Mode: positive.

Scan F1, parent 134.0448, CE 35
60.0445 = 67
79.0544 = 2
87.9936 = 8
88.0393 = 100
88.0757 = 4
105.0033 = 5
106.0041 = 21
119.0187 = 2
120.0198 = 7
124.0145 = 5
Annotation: [M+H]+ of C4H7NO4, probably Iminodiacetic acid, O=C(O)CNCC(=O)O. Likely class: Carboxylic acids and derivatives. RT = 457 s.
Candidates for C4H7NO4 [M+H]+, with the chance of each: 0.79 Iminodiacetic acid, O=C(O)CNCC(=O)O; 0.21 other
Peak assignments: 60.0445 = C2H6NO+ (C2H2O3 lost); 88.0393 = C3H6NO2+ (CH2O2 lost)

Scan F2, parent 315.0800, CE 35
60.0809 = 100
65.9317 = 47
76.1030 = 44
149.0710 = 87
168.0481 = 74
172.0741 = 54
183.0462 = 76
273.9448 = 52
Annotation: The ion is C10H16N2NaO8+. This scan alone may not settle the call. RT = 455 s

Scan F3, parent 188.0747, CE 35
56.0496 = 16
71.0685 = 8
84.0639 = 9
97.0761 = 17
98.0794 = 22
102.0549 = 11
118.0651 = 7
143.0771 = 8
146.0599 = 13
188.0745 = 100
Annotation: The ion is C7H11N2O4+. What was isolated is the M+1 isotope of that ion. RT = 457 s

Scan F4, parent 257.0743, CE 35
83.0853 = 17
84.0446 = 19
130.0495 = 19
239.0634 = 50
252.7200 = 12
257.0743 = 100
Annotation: Tentatively Ethylenediaminetriacetic acid, O=C(O)CNCCN(CC(=O)O)CC(=O)O (C8H14N2O6, [M+Na]+). Likely class: Carboxylic acids and derivatives. This ion alone may not settle the call. RT = 458 s.
Peak assignments: 83.0853 = C6H11+; 84.0446 = C4H6NO+; 130.0495 = C5H8NO3+; 239.0634 = C8H12N2NaO5+ (H2O lost); 257.0743 = C8H14N2NaO6+ (precursor)

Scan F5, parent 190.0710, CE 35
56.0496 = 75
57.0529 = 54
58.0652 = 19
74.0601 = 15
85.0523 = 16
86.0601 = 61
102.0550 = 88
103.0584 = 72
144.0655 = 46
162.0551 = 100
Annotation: The ion is C7H12NO5+. The spectrum may be mixed. RT = 456 s.
Peak assignments: 56.0496 = C3H6N+; 58.0652 = C3H8N+; 74.0601 = C3H8NO+; 86.0601 = C4H8NO+; 102.0550 = C4H8NO2+ (C3H4O3 lost); 144.0655 = C6H10NO3+ (CH2O2 lost)

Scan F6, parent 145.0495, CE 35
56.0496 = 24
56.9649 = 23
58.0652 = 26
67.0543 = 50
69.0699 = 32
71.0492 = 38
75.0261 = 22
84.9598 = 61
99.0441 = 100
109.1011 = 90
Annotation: Losses from the precursor: CH2O2 to 99.0441, C2H2O3 to 71.0492. By mass alone: 99.0441 C5H7O2+, 71.0492 C4H7O+, 69.0699 C5H9+, 67.0543 C5H7+. The spectrum may be mixed. RT = 456 s

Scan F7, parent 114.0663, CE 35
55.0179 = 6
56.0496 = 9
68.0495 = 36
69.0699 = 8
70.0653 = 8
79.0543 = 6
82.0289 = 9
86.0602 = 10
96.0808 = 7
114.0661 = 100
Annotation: Ion C4H8N3O+, likely [M+H]+ of C4H7N3O; structure open. The spectrum may be mixed. RT = 456 s

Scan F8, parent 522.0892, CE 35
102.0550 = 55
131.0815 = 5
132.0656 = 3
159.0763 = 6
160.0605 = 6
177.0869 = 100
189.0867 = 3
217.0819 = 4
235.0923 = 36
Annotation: By mass alone: 160.0605 C6H10NO4+, 159.0763 C6H11N2O3+, 102.0550 C4H8NO2+. Ranked ion formulas (unconfirmed): C14H26N3O14P2+ (100% of fragment height). RT = 457 s

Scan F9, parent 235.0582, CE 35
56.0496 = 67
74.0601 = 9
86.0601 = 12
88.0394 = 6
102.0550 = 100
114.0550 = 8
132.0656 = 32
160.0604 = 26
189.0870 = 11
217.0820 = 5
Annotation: By mass alone: 132.0656 C5H10NO3+, 114.0550 C5H8NO2+, 102.0550 C4H8NO2+, 88.0394 C3H6NO2+, 86.0601 C4H8NO+, 74.0601 C3H8NO+, 56.0496 C3H6N+. The spectrum may be mixed. RT = 458 s

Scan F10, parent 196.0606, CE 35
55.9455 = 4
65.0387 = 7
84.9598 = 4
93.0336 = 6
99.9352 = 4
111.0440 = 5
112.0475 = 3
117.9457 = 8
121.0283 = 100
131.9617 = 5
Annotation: Ion formula probably C9H10NO4+. The call may need more than this one scan. RT = 457 s.
Peak assignments: 65.0387 = C5H5+; 93.0336 = C6H5O+; 111.0440 = C6H7O2+ (C3H3NO2 lost); 121.0283 = C7H5O2+ (C2H5NO2 lost)

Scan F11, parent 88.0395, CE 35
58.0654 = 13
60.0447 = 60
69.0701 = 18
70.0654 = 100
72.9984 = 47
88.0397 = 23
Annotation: Ion formula probably C3H6NO2+. Possibly formed in the source. RT = 456 s

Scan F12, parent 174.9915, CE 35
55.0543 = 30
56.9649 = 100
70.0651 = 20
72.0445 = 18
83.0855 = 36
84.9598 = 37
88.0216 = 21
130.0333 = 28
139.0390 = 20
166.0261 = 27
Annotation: Unknown. The spectrum may be mixed. RT = 455 s

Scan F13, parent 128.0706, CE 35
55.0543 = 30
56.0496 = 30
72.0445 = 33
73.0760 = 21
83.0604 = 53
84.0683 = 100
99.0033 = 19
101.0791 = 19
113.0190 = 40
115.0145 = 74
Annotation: Ion formula probably C6H10NO2+. Much of the strong signal is not assigned to this ion. RT = 456 s

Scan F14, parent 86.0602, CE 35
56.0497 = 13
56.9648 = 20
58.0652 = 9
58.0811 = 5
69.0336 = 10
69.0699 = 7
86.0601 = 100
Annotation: Ion C4H8NO+, likely [M+H]+ of C4H7NO; structure open. The spectrum may be mixed. RT = 456 s

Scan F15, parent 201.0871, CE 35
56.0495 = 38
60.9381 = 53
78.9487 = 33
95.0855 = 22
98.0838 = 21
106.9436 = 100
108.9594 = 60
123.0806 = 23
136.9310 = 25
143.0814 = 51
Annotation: Ion formula probably C8H13N2O4+. Possibly formed in the source. Much of the strong signal is not assigned to this ion. RT = 457 s

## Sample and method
Instrument: Thermo Orbitrap ID-X tribrid
Sample metadata: run type: pooled QC; material: Blood (plasma); chromatography: Reversed phase; Thermo Accucore C18 (100 2.1mm, 2.6um)
Project: Metabolomics of COVID patients
